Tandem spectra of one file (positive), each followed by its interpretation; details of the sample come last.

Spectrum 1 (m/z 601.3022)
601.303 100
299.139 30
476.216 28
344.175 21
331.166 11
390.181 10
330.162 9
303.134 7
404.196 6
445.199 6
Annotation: No formula scored well. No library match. Retention 6.5 min.

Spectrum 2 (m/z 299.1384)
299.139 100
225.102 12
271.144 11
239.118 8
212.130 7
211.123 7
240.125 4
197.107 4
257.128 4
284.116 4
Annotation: Likely formula C17H18N2O3 ([M+H]+, ion C17H19N2O3+). Retention 15.0 min.

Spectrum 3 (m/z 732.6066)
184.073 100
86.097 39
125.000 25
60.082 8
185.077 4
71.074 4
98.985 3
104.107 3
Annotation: Best ion formula, uncertain: C41H84N2O6P+. The selected precursor is its M+1 isotope peak. Estimated probability 0.81. Retention 10.8 min.

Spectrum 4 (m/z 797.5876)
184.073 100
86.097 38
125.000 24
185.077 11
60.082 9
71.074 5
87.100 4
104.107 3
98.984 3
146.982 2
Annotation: Best ion formula, uncertain: C45H83NO8P+. Retention 14.9 min.

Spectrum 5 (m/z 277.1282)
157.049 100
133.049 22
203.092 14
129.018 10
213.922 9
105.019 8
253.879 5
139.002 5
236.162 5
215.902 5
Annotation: [M+H]+ of C12H20O7, probably Triethyl citrate, CCOC(=O)CC(O)(CC(=O)OCC)C(=O)OCC. Class: Carboxylic acids and derivatives. Estimated probability 0.80. Retention 6.8 min.
Ranked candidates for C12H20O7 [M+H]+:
- Triethyl citrate, CCOC(=O)CC(O)(CC(=O)OCC)C(=O)OCC: 0.80
- CCOC(=O)C1OC(C)(OCC)OC1C(=O)OCC: 0.04
- not listed: 0.16
Assigned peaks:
- 105.019 C3H5O4+
- 129.018 C5H5O4+
- 133.049 C5H9O4+
- 157.049 C7H9O4+
- 203.092 C9H15O5+ (loss of C3H6O2)

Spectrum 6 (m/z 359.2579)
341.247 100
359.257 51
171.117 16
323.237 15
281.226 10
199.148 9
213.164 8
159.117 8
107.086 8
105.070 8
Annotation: [M+H-2H2O]+ of C23H38O5, probably Norcholic acid, CC(CC(=O)O)C1CCC2C3C(O)CC4CC(O)CCC4(C)C3CC(O)C12C. Retention 6.7 min.

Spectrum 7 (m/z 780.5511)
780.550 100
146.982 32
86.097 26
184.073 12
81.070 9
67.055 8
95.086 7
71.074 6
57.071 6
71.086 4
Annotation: Likely the lipid PC 34:2 (C42H80NO8P, [M+Na]+). Another ion of the same compound would help confirm this. Estimated probability 0.89. Retention 10.1 min.
Assigned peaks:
- 57.071 C4H9+
- 67.055 C5H7+
- 71.086 C5H11+
- 81.070 C6H9+
- 86.097 C5H12N+
- 95.086 C7H11+
- 146.982 C2H5NaO4P+
- 780.550 precursor

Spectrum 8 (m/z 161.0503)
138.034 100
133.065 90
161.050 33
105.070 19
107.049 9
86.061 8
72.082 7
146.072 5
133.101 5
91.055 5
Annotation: By mass alone: 86.061 C4H8NO+, 72.082 C4H10N+. No formula scored well. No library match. Retention 7.1 min.

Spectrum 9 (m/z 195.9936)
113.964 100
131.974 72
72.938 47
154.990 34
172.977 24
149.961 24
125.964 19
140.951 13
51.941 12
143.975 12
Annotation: Likely inorganic or metal-containing ion. Estimated probability 0.80. Retention 11.3 min.

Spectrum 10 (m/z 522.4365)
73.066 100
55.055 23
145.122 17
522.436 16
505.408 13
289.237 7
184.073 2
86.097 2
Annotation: Candidate ion formulas, none certain: C28H60NO7+ 0.69. The first would be C28H56O7 as [M+NH4]+. If C28H60NO7+: fragments: 145.122 C8H17O2+, 73.066 C4H9O+, 55.055 C4H7+. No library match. Retention 13.7 min.

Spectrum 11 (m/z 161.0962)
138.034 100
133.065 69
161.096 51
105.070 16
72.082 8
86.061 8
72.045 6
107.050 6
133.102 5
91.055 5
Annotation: Ion formula C11H13O+; adduct and structure open. Retention 7.1 min.

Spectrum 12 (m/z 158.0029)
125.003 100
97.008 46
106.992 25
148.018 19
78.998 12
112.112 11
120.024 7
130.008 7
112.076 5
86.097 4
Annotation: No formula scored well. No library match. Retention 11.8 min.

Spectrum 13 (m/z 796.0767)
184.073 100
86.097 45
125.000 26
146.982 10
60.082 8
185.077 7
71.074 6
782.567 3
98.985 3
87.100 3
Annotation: By mass alone: 86.097 C5H12N+, 60.082 C3H10N+. No formula scored well. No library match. Retention 15.3 min.

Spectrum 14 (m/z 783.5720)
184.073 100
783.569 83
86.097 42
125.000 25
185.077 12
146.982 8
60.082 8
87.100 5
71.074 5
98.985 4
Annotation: By mass alone: 86.097 C5H12N+, 60.082 C3H10N+. No formula scored well. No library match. Retention 14.8 min.

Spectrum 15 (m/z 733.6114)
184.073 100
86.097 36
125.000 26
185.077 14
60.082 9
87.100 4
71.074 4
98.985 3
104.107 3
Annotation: By mass alone: 86.097 C5H12N+, 60.082 C3H10N+. No formula scored well. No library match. Retention 13.3 min.

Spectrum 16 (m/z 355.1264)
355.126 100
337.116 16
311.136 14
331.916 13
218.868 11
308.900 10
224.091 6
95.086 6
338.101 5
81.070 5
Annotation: Precursor loses NH3 to 338.101. By mass alone: 95.086 C7H11+, 81.070 C6H9+. No formula scored well. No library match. Retention 6.7 min.

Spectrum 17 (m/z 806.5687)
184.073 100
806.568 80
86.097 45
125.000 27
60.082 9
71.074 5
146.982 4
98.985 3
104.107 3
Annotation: By mass alone: 86.097 C5H12N+, 60.082 C3H10N+. No formula scored well. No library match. Retention 9.5 min.

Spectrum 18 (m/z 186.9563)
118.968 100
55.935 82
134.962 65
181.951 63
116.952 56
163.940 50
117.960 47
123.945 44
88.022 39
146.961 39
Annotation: Likely inorganic or metal-containing ion. Estimated probability 0.80. Retention 11.3 min.

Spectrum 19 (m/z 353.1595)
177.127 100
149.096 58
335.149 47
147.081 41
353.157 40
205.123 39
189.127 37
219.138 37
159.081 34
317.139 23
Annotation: Best ion formula, uncertain: C18H25O7+. Estimated probability 0.53. Retention 6.1 min.
Assigned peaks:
- 147.081 C10H11O+
- 149.096 C10H13O+
- 159.081 C11H11O+
- 177.127 C12H17O+
- 205.123 C13H17O2+
- 219.138 C14H19O2+
- 317.139 C18H21O5+ (loss of 2 H2O)
- 353.157 precursor

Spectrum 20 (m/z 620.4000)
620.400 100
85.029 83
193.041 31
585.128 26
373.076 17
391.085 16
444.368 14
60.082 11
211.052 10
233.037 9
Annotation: By mass alone: 85.029 C4H5O2+, 60.082 C3H10N+. No formula scored well. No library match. Retention 6.7 min.

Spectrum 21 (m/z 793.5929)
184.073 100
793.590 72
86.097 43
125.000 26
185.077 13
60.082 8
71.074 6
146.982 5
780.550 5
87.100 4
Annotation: Likely the lipid PC O-38:6 (C46H82NO7P, [M+H]+). The selected precursor is its M+1 isotope peak. Estimated probability 0.83. Retention 15.2 min.

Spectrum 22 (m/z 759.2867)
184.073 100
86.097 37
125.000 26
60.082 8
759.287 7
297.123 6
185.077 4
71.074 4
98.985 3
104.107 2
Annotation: By mass alone: 86.097 C5H12N+, 60.082 C3H10N+. No formula scored well. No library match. Retention 8.4 min.

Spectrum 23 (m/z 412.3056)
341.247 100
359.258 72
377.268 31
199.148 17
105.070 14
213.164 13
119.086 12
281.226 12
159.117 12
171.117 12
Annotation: Ion formula C23H42NO5+; adduct and structure open. Retention 6.7 min.

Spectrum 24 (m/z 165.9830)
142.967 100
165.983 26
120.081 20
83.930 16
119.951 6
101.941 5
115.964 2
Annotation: Likely inorganic or metal-containing ion. Estimated probability 0.80. Retention 13.3 min.

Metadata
Organism: Homo sapiens
Study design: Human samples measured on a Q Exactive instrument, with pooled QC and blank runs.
Method: Q Exactive
Dataset: data grenoble-08-06-2020-blabla
Tags: chu
